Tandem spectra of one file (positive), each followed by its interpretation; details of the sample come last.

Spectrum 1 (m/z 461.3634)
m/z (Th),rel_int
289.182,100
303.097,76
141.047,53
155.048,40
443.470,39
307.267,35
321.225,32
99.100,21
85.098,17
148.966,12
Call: The ion is C29H49O4+. A better scan would help confirm this. Much of the strong signal is not assigned to this ion. Retention time: 53.6 min.

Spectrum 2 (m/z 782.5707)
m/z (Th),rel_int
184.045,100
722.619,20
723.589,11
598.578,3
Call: Tentative composition C44H81NO8P+. Retention time: 53.6 min.

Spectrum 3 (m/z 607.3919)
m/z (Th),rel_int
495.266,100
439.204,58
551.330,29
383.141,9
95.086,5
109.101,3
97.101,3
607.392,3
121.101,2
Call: Likely formula C38H55O4P ([M+H]+, ion C38H56O4P+). Likely class: Organic phosphoric acids and derivatives. (p = 0.87). Retention time: 53.8 min.
Chance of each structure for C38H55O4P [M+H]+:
  CC(C)(C)c1ccc(OP(=O)(Oc2ccc(C(C)(C)C)cc2C(C)(C)C)Oc2ccc(C(C)(C)C)cc2C(C)(C)C)cc1 (in silico) 0.16
  (2-tert-butylphenyl) bis(2,4-ditert-butylphenyl) phosphate, CC(C)(C)c1ccc(OP(=O)(Oc2ccccc2C(C)(C)C)Oc2ccc(C(C)(C)C)cc2C(C)(C)C)c(C(C)(C)C)c1 0.04
  not listed 0.80
Peaks:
  607.392 C38H56O4P+ (precursor)
  551.330 C34H48O4P+ loss of C4H8
  495.266 C30H40O4P+ loss of C8H16
  439.204 C26H32O4P+ loss of C12H24
  383.141 C22H24O4P+
  95.086 C7H11+

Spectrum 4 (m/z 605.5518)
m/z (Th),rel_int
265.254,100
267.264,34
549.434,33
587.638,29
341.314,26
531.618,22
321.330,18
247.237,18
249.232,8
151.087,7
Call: Tentative composition C39H73O4+. Retention time: 53.9 min.

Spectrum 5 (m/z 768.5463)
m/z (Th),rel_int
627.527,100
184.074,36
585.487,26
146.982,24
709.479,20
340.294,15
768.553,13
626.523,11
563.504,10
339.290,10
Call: Tentative composition C41H80NNaO8P+. A better scan would help confirm this. (p = 0.67). Retention time: 54.0 min.
Peaks:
  768.553 C41H80NNaO8P+ (precursor)
  709.479 C38H71NaO8P+ loss of C3H9N
  146.982 C2H5NaO4P+

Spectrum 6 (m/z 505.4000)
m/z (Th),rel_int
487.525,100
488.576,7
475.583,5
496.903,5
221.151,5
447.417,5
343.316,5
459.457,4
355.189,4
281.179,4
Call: Tentative composition C30H53N2O4+. A better scan would help confirm this. Much of the strong signal is not assigned to this ion. Retention time: 54.2 min.

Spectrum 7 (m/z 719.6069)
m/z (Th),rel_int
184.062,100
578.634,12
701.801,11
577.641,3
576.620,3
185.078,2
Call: Tentative composition C40H84N2O6P+. A better scan would help confirm this. Retention time: 54.3 min.

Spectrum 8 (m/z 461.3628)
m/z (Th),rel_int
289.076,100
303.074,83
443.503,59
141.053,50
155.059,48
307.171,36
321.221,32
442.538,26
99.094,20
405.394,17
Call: The ion is C29H49O4+. A better scan would help confirm this. Much of the strong signal is not assigned to this ion. Retention time: 54.6 min.

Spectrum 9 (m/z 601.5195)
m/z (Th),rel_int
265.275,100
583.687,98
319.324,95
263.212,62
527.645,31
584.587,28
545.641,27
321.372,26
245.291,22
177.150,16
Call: Tentative composition C39H69O4+. Retention time: 54.6 min.

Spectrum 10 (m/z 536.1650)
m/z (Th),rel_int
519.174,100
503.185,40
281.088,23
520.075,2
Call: Reads as siloxane background ion. A better scan would help confirm this. (p = 0.93). Retention time: 54.7 min.

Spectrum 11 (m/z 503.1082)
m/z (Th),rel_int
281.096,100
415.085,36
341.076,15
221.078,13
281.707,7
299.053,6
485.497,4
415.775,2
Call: Reads as siloxane background ion. A better scan would help confirm this. (p = 0.93). Retention time: 54.8 min.

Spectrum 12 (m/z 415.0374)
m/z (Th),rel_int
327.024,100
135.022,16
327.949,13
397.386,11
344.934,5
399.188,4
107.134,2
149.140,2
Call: Reads as inorganic or metal-containing ion. A better scan would help confirm this. (p = 0.78). Retention time: 54.9 min.

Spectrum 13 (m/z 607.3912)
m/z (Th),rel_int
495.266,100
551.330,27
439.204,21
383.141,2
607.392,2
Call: Likely formula C38H55O4P ([M+H]+, ion C38H56O4P+). Likely class: Organic phosphoric acids and derivatives. (p = 0.88). Retention time: 54.9 min.
Chance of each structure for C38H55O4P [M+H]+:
  CC(C)(C)c1ccc(OP(=O)(Oc2ccc(C(C)(C)C)cc2C(C)(C)C)Oc2ccc(C(C)(C)C)cc2C(C)(C)C)cc1 (in silico) 0.16
  (2-tert-butylphenyl) bis(2,4-ditert-butylphenyl) phosphate, CC(C)(C)c1ccc(OP(=O)(Oc2ccccc2C(C)(C)C)Oc2ccc(C(C)(C)C)cc2C(C)(C)C)c(C(C)(C)C)c1 0.04
  not listed 0.80
Peaks:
  607.392 C38H56O4P+ (precursor)
  551.330 C34H48O4P+ loss of C4H8
  495.266 C30H40O4P+ loss of C8H16
  439.204 C26H32O4P+ loss of C12H24

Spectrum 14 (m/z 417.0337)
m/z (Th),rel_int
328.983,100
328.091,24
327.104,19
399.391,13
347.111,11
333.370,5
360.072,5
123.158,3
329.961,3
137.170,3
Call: Reads as inorganic or metal-containing ion. A better scan would help confirm this. (p = 0.78). Retention time: 55.0 min.

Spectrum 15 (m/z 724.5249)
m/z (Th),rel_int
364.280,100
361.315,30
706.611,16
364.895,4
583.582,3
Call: Tentatively the lipid PE 36:3 (C41H76NO8P, [M+H-H2O]+). A better scan would help confirm this. (p = 0.67). Retention time: 55.3 min.

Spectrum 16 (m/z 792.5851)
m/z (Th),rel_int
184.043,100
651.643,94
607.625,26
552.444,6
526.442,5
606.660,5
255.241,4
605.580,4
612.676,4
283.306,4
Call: Tentative composition C46H83NO7P+. A better scan would help confirm this. Retention time: 55.3 min.

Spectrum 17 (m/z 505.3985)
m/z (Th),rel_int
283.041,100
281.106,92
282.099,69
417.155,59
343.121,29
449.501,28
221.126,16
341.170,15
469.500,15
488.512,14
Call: Reads as siloxane background ion. A better scan would help confirm this. (p = 0.93). Retention time: 55.3 min.

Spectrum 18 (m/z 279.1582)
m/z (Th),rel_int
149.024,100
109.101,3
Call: [M+H]+ of C16H22O4; a weak lead is Dibutyl phthalate, CCCCOC(=O)c1ccccc1C(=O)OCCCC or something close to it. Likely class: Benzene and substituted derivatives. (p = 0.52). Retention time: 55.3 min.
Chance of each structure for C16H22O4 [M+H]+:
  Dibutyl phthalate, CCCCOC(=O)c1ccccc1C(=O)OCCCC 0.52
  Diisobutyl phthalate, CC(C)COC(=O)c1ccccc1C(=O)OCC(C)C 0.07
  MEHP, CCCCC(CC)COC(=O)c1ccccc1C(=O)O 0.05
  not listed 0.36
Peaks:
  149.024 C8H5O3+ loss of C8H18O

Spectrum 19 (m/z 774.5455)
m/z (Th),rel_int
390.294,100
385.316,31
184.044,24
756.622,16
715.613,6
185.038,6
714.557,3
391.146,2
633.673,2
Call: The ion is C45H77NO7P+. A better scan would help confirm this. (p = 0.91). Retention time: 55.6 min.

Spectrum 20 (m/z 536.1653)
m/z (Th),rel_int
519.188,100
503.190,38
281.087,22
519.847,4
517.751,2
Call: Reads as siloxane background ion. A better scan would help confirm this. (p = 0.93). Retention time: 55.8 min.

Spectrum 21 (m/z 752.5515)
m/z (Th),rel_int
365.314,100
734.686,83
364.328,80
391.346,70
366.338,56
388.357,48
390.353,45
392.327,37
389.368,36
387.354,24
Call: Tentative composition C43H77NO7P+. What was isolated is the M+2 isotope of that ion. (p = 0.74). Retention time: 55.8 min.

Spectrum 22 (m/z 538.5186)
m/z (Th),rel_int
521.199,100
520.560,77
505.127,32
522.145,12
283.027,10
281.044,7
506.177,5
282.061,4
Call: Tentative composition C34H68NO3+. A better scan would help confirm this. Much of the strong signal is not assigned to this ion. Retention time: 55.8 min.

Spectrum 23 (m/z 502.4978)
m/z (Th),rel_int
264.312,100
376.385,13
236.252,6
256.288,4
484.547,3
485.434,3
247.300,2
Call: Tentative composition C34H64NO+. A better scan would help confirm this. Much of the strong signal is not assigned to this ion. Retention time: 55.9 min.

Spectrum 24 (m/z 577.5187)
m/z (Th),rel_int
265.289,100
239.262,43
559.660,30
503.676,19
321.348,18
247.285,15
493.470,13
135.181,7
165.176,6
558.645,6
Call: Tentative composition C37H69O4+. Retention time: 56.0 min.

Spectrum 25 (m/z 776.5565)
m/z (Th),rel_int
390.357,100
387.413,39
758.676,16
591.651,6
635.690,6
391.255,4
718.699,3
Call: Tentative composition C45H79NO7P+. (p = 0.51). Retention time: 56.2 min.
Peaks:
  390.357 C22H48NO4+

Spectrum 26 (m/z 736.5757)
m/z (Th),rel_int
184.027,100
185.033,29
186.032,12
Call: Tentative composition C43H78NO8+. A better scan would help confirm this. Much of the strong signal is not assigned to this ion. Retention time: 56.3 min.

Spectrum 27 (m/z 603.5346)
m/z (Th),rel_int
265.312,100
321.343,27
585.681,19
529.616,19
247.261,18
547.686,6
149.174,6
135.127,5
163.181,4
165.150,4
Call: The ion is C39H71O4+. A better scan would help confirm this. Much of the strong signal is not assigned to this ion. Retention time: 56.4 min.

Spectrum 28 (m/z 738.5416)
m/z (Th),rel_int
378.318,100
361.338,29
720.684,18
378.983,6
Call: The ion is C42H77NO7P+. Likely class: Glycerophospholipids. A better scan would help confirm this. (p = 0.98). Retention time: 56.5 min.
Peaks:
  378.318 C27H40N+

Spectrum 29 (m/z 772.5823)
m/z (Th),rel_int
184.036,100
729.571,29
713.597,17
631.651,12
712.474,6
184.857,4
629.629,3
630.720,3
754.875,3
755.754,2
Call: Likely formula C43H82NO8P ([M+H]+, ion C43H83NO8P+). A better scan would help confirm this. (p = 0.88). Retention time: 56.6 min.
Peaks:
  184.036 C4H11NO5P+

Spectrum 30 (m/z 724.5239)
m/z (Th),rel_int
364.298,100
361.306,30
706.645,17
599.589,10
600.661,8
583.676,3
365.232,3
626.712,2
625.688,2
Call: Tentative composition C41H75NO7P+. A better scan would help confirm this. (p = 0.55). Retention time: 56.6 min.

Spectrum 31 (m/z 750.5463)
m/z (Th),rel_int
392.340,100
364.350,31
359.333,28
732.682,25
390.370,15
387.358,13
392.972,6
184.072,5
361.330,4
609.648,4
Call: The ion is C43H77NO7P+. A better scan would help confirm this. Retention time: 56.8 min.

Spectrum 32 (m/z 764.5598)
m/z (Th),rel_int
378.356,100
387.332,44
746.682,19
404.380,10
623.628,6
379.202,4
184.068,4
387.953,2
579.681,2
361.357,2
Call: The ion is C44H79NO7P+. A better scan would help confirm this. Much of the strong signal is not assigned to this ion. Retention time: 57.2 min.

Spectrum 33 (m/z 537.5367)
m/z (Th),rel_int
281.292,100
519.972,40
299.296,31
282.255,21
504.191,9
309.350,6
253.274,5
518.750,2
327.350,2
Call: The ion is C34H69N2O2+. A better scan would help confirm this. Much of the strong signal is not assigned to this ion. Retention time: 57.2 min.

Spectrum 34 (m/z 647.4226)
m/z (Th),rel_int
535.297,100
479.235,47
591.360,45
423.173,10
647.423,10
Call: Mass differences fit C4H8 to 591.360. Formula candidates: C30H63O14+ (96% of fragment height). Retention time: 57.3 min.

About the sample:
Source: Homo sapiens
MS platform: LTQ Orbitrap Velos
Sample metadata: method: lipidomics LC-MS/MS, HSST3 column, positive mode; treatment: mock infection (control); time: 24 h; material: primary lung fibroblasts
Project: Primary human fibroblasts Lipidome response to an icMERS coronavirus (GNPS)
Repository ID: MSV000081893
